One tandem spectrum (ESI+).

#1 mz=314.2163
mz[103.0740] = 17
mz[105.0336] = 14 C7H5O+
mz[123.0427] = 8
mz[133.0866] = 10 C6H13O3+
mz[147.1027] = 14
mz[149.0590] = 61 C9H9O2+
mz[151.0722] = 8
mz[181.0460] = 6
mz[181.0874] = 7
mz[295.1551] = 8
mz[297.1909] = 100 C13H29O7+ (NH3 lost)
mz[298.1973] = 12
mz[312.1289] = 6
mz[314.2169] = 34 C13H32NO7+ (precursor)
-> Tentative composition C13H32NO7+. The call may need more than this one scan. Retention 2.5 min.
Structure candidates for C13H28O7 [M+NH4]+, most likely first: hexaethylene glycol monomethyl ether, COCCOCCOCCOCCOCCOCCO 0.13; something else 0.87

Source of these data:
Source given for the study: Homo sapiens
Mass spectrometer: maXis
Preparation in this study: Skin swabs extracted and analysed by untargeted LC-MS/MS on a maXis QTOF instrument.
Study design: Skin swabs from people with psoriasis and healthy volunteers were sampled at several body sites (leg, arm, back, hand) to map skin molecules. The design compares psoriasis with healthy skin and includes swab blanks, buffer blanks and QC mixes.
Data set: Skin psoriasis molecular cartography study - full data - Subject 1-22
